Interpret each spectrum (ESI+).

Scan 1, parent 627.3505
{"ms2": [[155.0815, 46, "C7H11N2O2+"], [183.1492, 27, "C10H19N2O+"], [211.1441, 37, "C11H19N2O2+"], [217.1337, 31, "C13H17N2O+"], [268.1655, 38, "C13H22N3O3+"], [337.2234, 52], [365.2184, 75, "C18H29N4O4+"], [484.2920, 100, "C26H38N5O4+"], [512.2867, 82, "C27H38N5O5+"], [627.3505, 69, "C32H47N6O7+ (precursor)"]]}
Assignment: Likely formula C32H46N6O7 ([M+H]+, ion C32H47N6O7+). Estimated probability 0.85. Retention 3.3 min.
Candidates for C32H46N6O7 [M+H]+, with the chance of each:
CCC(C)C(NC(=O)C1CCCN1C(=O)CNC(=O)C1CCCN1C(=O)C(N)Cc1ccccc1)C(=O)N1CCCC1C(=O)O (in silico) 7%
CC(C)CC(NC(=O)C1CCCN1C(=O)CNC(=O)C1CCCN1C(=O)C(N)Cc1ccccc1)C(=O)N1CCCC1C(=O)O (in silico) 5%
other 88%

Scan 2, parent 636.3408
{"ms2": [[345.1115, 3, "C22H17O4+"], [397.1873, 6, "C21H25N4O4+"], [422.1823, 3, "C22H24N5O4+"], [477.2858, 3], [590.3333, 6, "C33H44N5O5+"], [592.3505, 3, "C33H46N5O5+"], [608.3445, 12, "C33H46N5O6+"], [618.3290, 24, "C34H44N5O6+"], [619.3327, 4], [636.3395, 100, "C34H46N5O7+ (precursor)"]]}
Assignment: Tentative composition C34H46N5O7+. Estimated probability 0.56. Retention 3.3 min.

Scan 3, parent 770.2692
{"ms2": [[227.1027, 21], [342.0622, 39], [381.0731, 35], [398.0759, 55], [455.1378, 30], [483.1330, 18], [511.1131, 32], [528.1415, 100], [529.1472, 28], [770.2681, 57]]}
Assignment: Unassigned. Retention 3.4 min.

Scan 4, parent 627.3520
{"ms2": [[155.0815, 54, "C7H11N2O2+"], [183.1492, 40, "C10H19N2O+"], [211.1440, 39, "C11H19N2O2+"], [217.1336, 34, "C13H17N2O+"], [268.1654, 42, "C13H22N3O3+"], [337.2234, 63], [365.2184, 83, "C18H29N4O4+"], [484.2920, 100, "C26H38N5O4+"], [512.2866, 94, "C27H38N5O5+"], [627.3501, 78, "C32H47N6O7+ (precursor)"]]}
Assignment: Likely formula C32H46N6O7 ([M+H]+, ion C32H47N6O7+). Estimated probability 0.84. Retention 3.5 min.
Candidates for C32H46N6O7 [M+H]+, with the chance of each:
CCC(C)C(NC(=O)C1CCCN1C(=O)CNC(=O)C1CCCN1C(=O)C(N)Cc1ccccc1)C(=O)N1CCCC1C(=O)O (in silico) 7%
CC(C)CC(NC(=O)C1CCCN1C(=O)CNC(=O)C1CCCN1C(=O)C(N)Cc1ccccc1)C(=O)N1CCCC1C(=O)O (in silico) 5%
other 88%

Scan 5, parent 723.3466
{"ms2": [[131.0815, 17, "C5H11N2O2+"], [159.0918, 100, "C10H11N2+"], [187.0864, 5, "C11H11N2O+"], [249.1233, 20, "C13H17N2O3+"], [277.1181, 8], [289.1508, 8], [430.2087, 5], [435.2032, 10], [475.2298, 20, "C22H31N6O6+"], [723.3433, 36, "C35H47N8O9+ (precursor)"]]}
Assignment: Likely formula C35H46N8O9 ([M+H]+, ion C35H47N8O9+). Estimated probability 0.84. Retention 3.5 min.

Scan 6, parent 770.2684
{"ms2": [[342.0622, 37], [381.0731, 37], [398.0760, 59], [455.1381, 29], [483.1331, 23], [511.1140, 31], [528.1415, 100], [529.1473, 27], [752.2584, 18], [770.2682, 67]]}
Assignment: Neutral losses: H2O to 752.2584. Retention 3.6 min.

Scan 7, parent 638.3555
{"ms2": [[176.0706, 2, "C10H10NO2+"], [257.1284, 3, "C15H17N2O2+"], [397.1871, 5, "C21H25N4O4+"], [479.3020, 2], [592.3497, 4, "C33H46N5O5+"], [594.3649, 3, "C33H48N5O5+"], [610.3601, 9, "C33H48N5O6+"], [620.3445, 20, "C34H46N5O6+"], [621.3478, 4], [638.3550, 100, "C34H48N5O7+ (precursor)"]]}
Assignment: Likely formula C34H47N5O7 ([M+H]+, ion C34H48N5O7+). Estimated probability 0.82. Retention 3.6 min.

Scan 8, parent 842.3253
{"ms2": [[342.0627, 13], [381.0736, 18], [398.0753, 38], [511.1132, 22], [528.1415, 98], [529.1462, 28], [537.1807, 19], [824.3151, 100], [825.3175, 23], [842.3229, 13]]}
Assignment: Neutral losses: H2O to 824.3151. Retention 3.6 min.

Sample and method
Organism: Streptomyces sp.
Mass spectrometer: Q Exactive
Preparation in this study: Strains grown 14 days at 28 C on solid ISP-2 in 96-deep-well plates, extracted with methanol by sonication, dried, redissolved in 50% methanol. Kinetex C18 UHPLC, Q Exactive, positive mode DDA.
Medium: ISP-2 agar
Material: culture extract
Extract: methanol
Time: 14 days
Method: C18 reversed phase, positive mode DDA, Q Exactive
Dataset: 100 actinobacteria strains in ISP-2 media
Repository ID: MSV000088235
